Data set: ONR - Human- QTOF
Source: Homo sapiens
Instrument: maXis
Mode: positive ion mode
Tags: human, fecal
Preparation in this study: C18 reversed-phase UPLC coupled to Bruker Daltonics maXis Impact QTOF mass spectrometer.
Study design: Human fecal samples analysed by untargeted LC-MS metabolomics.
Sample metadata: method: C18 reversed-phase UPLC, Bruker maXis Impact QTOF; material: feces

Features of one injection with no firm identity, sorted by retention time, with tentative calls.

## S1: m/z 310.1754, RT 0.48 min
strong (>30%): 213.122 [C10H17N2O3+ (loss of C5H7NO)]
medium (5-30%): 70.067 [C4H8N+] 98.060 [C5H8NO+] 116.071 [C5H10NO2+] 126.054 [C6H8NO2+] 166.072 171.000 177.012 308.117 308.151
Assignment: Ion formula probably C15H24N3O4+. Confidence 0.59.
Candidates for C15H23N3O4 [M+H]+, with the chance of each: Pro-Pro-Pro, O=C(O)C1CCCN1C(=O)C1CCCN1C(=O)C1CCCN1, p=0.40 | other, p=0.60

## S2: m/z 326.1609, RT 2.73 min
strong (>30%): 148.061 [C6H6N5+] 220.120 [C10H14N5O+]
medium (5-30%): 84.083 107.048 [C7H7O+] 221.120 326.161 [C17H20N5O2+ precursor]
weak (<5%): 86.099 110.071 [C5H8N3+] 149.055 280.166
Assignment: Ion formula probably C17H20N5O2+. Confidence 0.67.
Candidates for C17H19N5O2 [M+H]+, with the chance of each: 4-[[[9-(oxan-2-yl)purin-6-yl]amino]methyl]phenol, Oc1ccc(CNc2ncnc3c2ncn3C2CCCCO2)cc1, p=0.43 | 2-[[[9-(oxan-2-yl)purin-6-yl]amino]methyl]phenol, Oc1ccccc1CNc1ncnc2c1ncn2C1CCCCO1, p=0.03 | other, p=0.54

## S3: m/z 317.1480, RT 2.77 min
strong (>30%): 150.076 [C5H12NO4+] 192.124 [C8H18NO4+] 210.134
medium (5-30%): 72.081 [C4H10N+] 107.049 163.098 [C7H15O4+] 171.149 [C9H19N2O+] 193.126 277.131 317.147 [C15H22N2NaO4+ precursor]
Assignment: [M+Na]+ of C15H22N2O4; a weak lead is H-Tyr-Leu-OH, CC(C)CC(NC(=O)C(N)Cc1ccc(O)cc1)C(=O)O or something close to it. Another ion of the same compound would help confirm this. Confidence 0.58.

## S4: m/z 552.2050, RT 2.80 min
strong (>30%): 303.085
medium (5-30%): 118.086 151.038 [C8H7O3+] 304.088 305.091
Assignment: Ion formula probably C26H34NO12+. Confidence 0.83.

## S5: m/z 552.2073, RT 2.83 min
strong (>30%): 303.085 [C16H15O6+]
medium (5-30%): 118.087 151.039 [C8H7O3+] 304.092
Assignment: Ion formula probably C26H34NO12+. Confidence 0.83.

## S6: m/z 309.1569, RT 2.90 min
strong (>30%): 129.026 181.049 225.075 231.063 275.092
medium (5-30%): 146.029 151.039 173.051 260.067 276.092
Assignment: Not annotated.

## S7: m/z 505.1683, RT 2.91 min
strong (>30%): 203.052 303.087 505.171 [C23H30NaO11+ precursor]
medium (5-30%): 137.059 151.038 213.125 [C13H18NaO+] 304.093 310.176 325.107 [C17H18NaO5+] 326.112
Assignment: [M+Na]+ of C23H30O11; probably Hovetrichoside A, COc1cc(C(CO)C(OC2OC(CO)C(O)C(O)C2O)c2ccc(O)c(OC)c2)ccc1O or a near isomer. Confidence 0.88.
Candidates for C23H30O11 [M+Na]+, with the chance of each: Hovetrichoside A, COc1cc(C(CO)C(OC2OC(CO)C(O)C(O)C2O)c2ccc(O)c(OC)c2)ccc1O, p=0.35 | other, p=0.65

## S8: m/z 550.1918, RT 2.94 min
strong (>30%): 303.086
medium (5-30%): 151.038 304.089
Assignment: Tentative formulas, best first: C24H33NNaO12+, score 0.09.

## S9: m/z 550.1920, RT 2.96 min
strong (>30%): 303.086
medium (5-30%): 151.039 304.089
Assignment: Tentative formulas, best first: C26H32NO12+, score 0.21.

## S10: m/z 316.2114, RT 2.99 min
strong (>30%): 102.092 [C5H12NO+] 123.117 [C9H15+]
medium (5-30%): 84.081 [C5H10N+] 115.039 [C5H7O3+] 128.107 [C7H14NO+] 159.113 195.091 225.103 299.104 316.210 [C16H30NO5+ precursor]
Assignment: C16H30NO5+; most likely C16H29NO5 as [M+H]+. No structure assigned. This scan alone may not settle the call. Confidence 0.83.
Candidates for C16H29NO5 [M+H]+, with the chance of each: COC(=O)CCC(=O)OCCN1C(C)(C)CC(O)CC1(C)C, p=0.09 | CC1(C)CC(OC(=O)CCCC(=O)O)CC(C)(C)N1CCO (in silico), p=0.03 | other, p=0.88

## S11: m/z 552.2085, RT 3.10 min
strong (>30%): 303.086 [C16H15O6+]
medium (5-30%): 123.044 [C7H7O2+] 139.041 151.039 [C8H7O3+] 304.091 305.090
Assignment: Ion formula probably C26H34NO12+. Confidence 0.83.

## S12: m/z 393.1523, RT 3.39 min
strong (>30%): 216.088 240.088 300.109 [C14H14N5O3+ (loss of C2H7NO3)]
medium (5-30%): 204.089 217.090 230.103 241.092 246.097 268.080 [C12H14NO6+] 272.115
Assignment: Tentatively COC(=O)NC(C(=O)OC)C(O)Cc1c(C)nc2n(C)c3nc[nH]c3c(=O)n12 (C16H20N6O6, [M+H]+). Confidence 0.64.
Candidates for C16H20N6O6 [M+H]+, with the chance of each: COC(=O)NC(C(=O)OC)C(O)Cc1c(C)nc2n(C)c3nc[nH]c3c(=O)n12, p=0.64 | COC(=O)NC(CC(O)c1c(C)nc2n(C)c3nc[nH]c3c(=O)n12)C(=O)OC (in silico), p=0.03 | other, p=0.33

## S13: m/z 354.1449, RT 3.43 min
strong (>30%): 130.065 [C9H8N+] 150.055 [C8H8NO2+] 152.070 [C8H10NO2+] 163.086 [C9H11N2O+] 225.086 [C10H13N2O4+] 281.127 [C17H17N2O2+ (loss of C2H3NO2)]
medium (5-30%): 134.059 [C8H8NO+] 136.075 [C8H10NO+] 249.102 [C16H13N2O+] 275.116
Assignment: C19H20N3O4+; most likely C19H19N3O4 as [M+H]+. No structure assigned. Confidence 0.86.
Candidates for C19H19N3O4 [M+H]+, with the chance of each: Cc1ncc(CO)c(C2NC(C(=O)O)Cc3c2[nH]c2ccccc32)c1O, p=0.46 | Cc1ncc(CO)c(C=NC(Cc2c[nH]c3ccccc23)C(=O)O)c1O, p=0.09 | O=C(O)C1=CC(=CC=NC(Cc2c[nH]c3ccccc23)C(=O)O)CCN1, p=0.03 | other, p=0.42

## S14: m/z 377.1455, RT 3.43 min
strong (>30%): 243.088
medium (5-30%): 84.080 [C5H10N+] 120.082 [C8H10N+] 172.086 [C10H10N3+] 198.066 [C11H8N3O+] 216.072 236.176 244.091 264.171 377.144 [C17H21N4O6+ precursor]
Assignment: [M+H]+ of C17H20N4O6, probably Riboflavin, Cc1cc2nc3c(=O)[nH]c(=O)nc-3n(CC(O)C(O)C(O)CO)c2cc1C. Confidence 0.79.
Candidates for C17H20N4O6 [M+H]+, with the chance of each: Riboflavin, Cc1cc2nc3c(=O)[nH]c(=O)nc-3n(CC(O)C(O)C(O)CO)c2cc1C, p=0.79 | Cc1cc2nc(-c3nnco3)c(=O)n(CC(O)C(O)C(O)CO)c2cc1C, p=0.06 | Cc1cc2nc3[nH]c(=O)n(CC(O)C(O)C(O)CO)c(=O)c3nc2cc1C, p=0.04 | other, p=0.11

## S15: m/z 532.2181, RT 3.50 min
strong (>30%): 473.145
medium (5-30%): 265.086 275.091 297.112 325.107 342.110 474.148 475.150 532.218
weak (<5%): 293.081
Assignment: Precursor loses C3H9N to 473.145. Tentative formulas, best first: C27H34NO10+, score 0.18.

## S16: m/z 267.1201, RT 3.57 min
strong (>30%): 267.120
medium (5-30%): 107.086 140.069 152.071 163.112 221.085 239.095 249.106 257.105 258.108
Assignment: By mass alone: 107.086 C8H11+.

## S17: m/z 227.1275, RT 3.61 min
strong (>30%): 79.055 [C6H7+] 91.055 [C7H7+] 105.070 [C8H9+] 109.063 [C7H9O+] 119.087 [C9H11+] 121.101 [C9H13+] 133.101 [C10H13+ (loss of C2H6O4)] 137.096 [C9H13O+ (loss of C3H6O3)] 151.111 [C10H15O+ (loss of C2H4O3)] 163.110
Assignment: C12H19O4+; most likely C12H18O4 as [M+H]+. No structure assigned. Confidence 0.75.

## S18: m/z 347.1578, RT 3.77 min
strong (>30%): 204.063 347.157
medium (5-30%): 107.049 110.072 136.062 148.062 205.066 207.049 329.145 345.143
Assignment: Tentative formulas, best first: C19H21F2N2O2+, score 0.74; C16H24N2NaO5+, score 0.08. Top candidate: [M+H]+ of C19H20F2N2O2. If C19H21F2N2O2+: fragments: 329.145 C19H19F2N2O+, 204.063 C12H8F2N+.

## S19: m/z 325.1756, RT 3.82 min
strong (>30%): 83.086 [C6H11+] 126.091 [C7H12NO+] 136.075 [C8H10NO+] 137.059 [C8H9O2+] 164.070 [C9H10NO2+] 182.081 [C9H12NO3+]
medium (5-30%): 127.094 165.054 [C9H9O3+] 183.066 [C9H11O4+] 200.092 [C9H14NO4+]
Assignment: Ion formula probably C16H25N2O5+. This spectrum alone may not be enough to confirm it. Confidence 0.56.

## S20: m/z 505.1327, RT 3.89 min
strong (>30%): 505.132 [C22H26NaO12+ precursor]
medium (5-30%): 162.029 181.049
weak (<5%): 182.053 236.109 249.114 [C14H17O4+] 291.037 [C10H11O10+] 347.124 [C20H20NaO4+] 365.085 503.250
Assignment: [M+Na]+ of C22H26O12; a weak lead is 4-Hydroxy-2-methoxyphenol 1-O-(6-O-syringoyl)glucoside, COc1cc(O)ccc1OC1OC(COC(=O)c2cc(OC)c(O)c(OC)c2)C(O)C(O)C1O or something close to it. Class: Tannins. Confidence 0.51.
Candidates for C22H26O12 [M+Na]+, with the chance of each: COc1cc(OC2OC(COC(=O)c3cc(OC)c(O)c(OC)c3)C(O)C(O)C2O)ccc1O, p=0.24 | 4-Hydroxy-2-methoxyphenol 1-O-(6-O-syringoyl)glucoside, COc1cc(O)ccc1OC1OC(COC(=O)c2cc(OC)c(O)c(OC)c2)C(O)C(O)C1O, p=0.22 | other, p=0.54

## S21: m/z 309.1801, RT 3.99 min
strong (>30%): 83.086 [C6H11+] 123.044 [C7H7O2+] 126.091 [C7H12NO+] 136.075 [C8H10NO+] 138.091 [C8H12NO+] 164.071 [C9H10NO2+] 166.086 [C9H12NO2+] 261.102
medium (5-30%): 262.105 307.108
Assignment: The ion is C16H25N2O4+. This scan alone may not settle the call. Confidence 0.91.

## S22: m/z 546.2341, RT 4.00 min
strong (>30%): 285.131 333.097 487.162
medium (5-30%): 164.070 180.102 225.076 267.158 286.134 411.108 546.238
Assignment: Precursor loses C3H9N to 487.162.

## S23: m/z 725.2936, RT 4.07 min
strong (>30%): 316.119 [C17H18NO5+] 441.203 468.166 [C25H26NO8+] 593.250 [C32H37N2O9+]
medium (5-30%): 317.122 328.119 [C18H18NO5+] 442.206 450.156 [C25H24NO7+] 469.169 594.253
Assignment: Ion formula probably C37H45N2O13+. Confidence 0.65.

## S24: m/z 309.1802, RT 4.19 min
strong (>30%): 83.086 [C6H11+] 126.091 [C7H12NO+] 138.092 [C8H12NO+] 166.086 [C9H12NO2+] 307.152
medium (5-30%): 122.060 [C7H8NO+] 124.075 [C7H10NO+] 148.075 [C9H10NO+] 167.089 291.171 [C16H23N2O3+ (loss of H2O)]
Assignment: Ion formula probably C16H25N2O4+. This scan alone may not settle the call. Confidence 0.85.

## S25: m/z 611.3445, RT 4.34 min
strong (>30%): 345.181 470.266 486.261 611.343 [C33H47N4O7+ precursor]
medium (5-30%): 343.166 344.173 [C16H26NO7+] 346.185 471.269 487.264 609.329
Assignment: Ion formula probably C33H47N4O7+. Confidence 0.64.

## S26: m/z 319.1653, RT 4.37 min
strong (>30%): 148.075 [C9H10NO+] 166.086 [C9H12NO2+] 194.081 [C10H12NO3+]
medium (5-30%): 106.065 [C7H8N+] 134.060 [C8H8NO+] 135.067 [C5H11O4+] 149.081 167.090 176.071 [C10H10NO2+] 259.144 [C15H19N2O2+ (loss of C2H4O2)]
Assignment: C17H23N2O4+; most likely C17H22N2O4 as [M+H]+. No structure assigned. Confidence 0.88.

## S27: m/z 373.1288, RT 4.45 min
strong (>30%): 271.097 [C16H15O4+] 313.107 [C18H17O5+ (loss of C2H4O2)]
medium (5-30%): 253.087 [C16H13O3+] 281.081 [C17H13O4+ (loss of C3H8O3)] 282.085 285.115 [C17H17O4+ (loss of C3H4O3)] 314.109 347.039 355.118 [C20H19O6+ (loss of H2O)] 371.244
Assignment: Ion formula probably C20H21O7+. Confidence 0.77.

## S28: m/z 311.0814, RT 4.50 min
strong (>30%): 108.045 [C6H6NO+] 156.012 [C6H6NO2S+ (*S(=O)(=O)c1ccc(N)cc1)] 156.077 [C6H10N3O2+ (*Nc1cc(OC)nc(OC)n1)]
medium (5-30%): 92.050 [C6H6N+ (*c1ccc(N)cc1)] 154.061 [C6H8N3O2+ (*Nc1cc(OC)nc(OC)n1)] 155.069 173.059 218.023 [C6H8N3O4S+ (*S(=O)(=O)Nc1cc(OC)nc(OC)n1)] 245.103 [C12H13N4O2+ (loss of H2O2S)] 311.081 [C12H15N4O4S+ precursor]
Assignment: [M+H]+ of C12H14N4O4S, probably Sulfadimethoxine, COc1cc(NS(=O)(=O)c2ccc(N)cc2)nc(OC)n1. Class: Benzene and substituted derivatives. Confidence 0.79.
Candidates for C12H14N4O4S [M+H]+, with the chance of each: Sulfadimethoxine, COc1cc(NS(=O)(=O)c2ccc(N)cc2)nc(OC)n1, p=0.79 | sulphamoprine, COc1cc(OC)nc(NS(=O)(=O)c2ccc(N)cc2)n1, p=0.09 | Sulfadoxine, COc1ncnc(NS(=O)(=O)c2ccc(N)cc2)c1OC, p=0.05 | other, p=0.07

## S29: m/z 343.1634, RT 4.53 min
strong (>30%): 343.164 [C17H24N2NaO4+ precursor]
medium (5-30%): 297.158 [C16H22N2NaO2+ (loss of CH2O2)] 315.051 315.169 [C16H24N2NaO3+ (loss of CO)]
weak (<5%): 108.081 [C7H10N+] 136.076 [C8H10NO+] 168.102 234.045 252.057 325.154 [C17H22N2NaO3+ (loss of H2O)]
Assignment: Ion formula probably C17H24N2NaO4+. This scan alone may not settle the call. Confidence 0.80.

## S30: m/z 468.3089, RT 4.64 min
strong (>30%): 180.102 [C10H14NO2+] 468.308 [C24H42N3O6+ precursor]
medium (5-30%): 110.072 [C5H8N3+] 124.076 [C7H10NO+] 156.077 [C6H10N3O2+] 168.067 [C8H10NO3+] 303.171 347.160 422.302 [C23H40N3O4+ (loss of CH2O2)] 465.248
Assignment: Ion formula probably C24H42N3O6+. Confidence 0.77.

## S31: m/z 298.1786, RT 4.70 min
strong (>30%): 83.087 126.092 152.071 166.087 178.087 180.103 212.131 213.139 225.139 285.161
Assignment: By mass alone: 83.087 C6H11+.

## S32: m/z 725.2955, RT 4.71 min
strong (>30%): 316.119 [C17H18NO5+] 441.205 468.168 593.252 [C32H37N2O9+] 594.256
medium (5-30%): 317.123 328.121 [C18H18NO5+] 442.207 469.171 595.257
Assignment: Ion formula probably C37H45N2O13+. Confidence 0.65.

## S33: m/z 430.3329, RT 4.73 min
strong (>30%): 430.333 [C27H44NO3+ precursor]
medium (5-30%): 128.071 [C6H10NO2+] 161.133 [C12H17+]
weak (<5%): 100.076 [C5H10NO+] 129.074 140.107 [C8H14NO+] 156.102 [C8H14NO2+] 255.211 [C19H27+] 273.222 [C19H29O+] 412.324 [C27H42NO2+ (loss of H2O)]
Assignment: C27H44NO3+; most likely C27H43NO3 as [M+H]+. No structure assigned. Class: Steroids and steroid derivatives. Confidence 0.87.

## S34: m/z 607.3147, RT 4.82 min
strong (>30%): 315.135
medium (5-30%): 180.102 [C10H14NO2+] 301.156 303.171 313.118 316.138 317.150 345.146 482.229 607.315 [C33H43N4O7+ precursor]
Assignment: C33H43N4O7+; most likely C33H42N4O7 as [M+H]+. No structure assigned. Class: Tetrapyrroles and derivatives. This scan alone may not settle the call. Confidence 0.82.
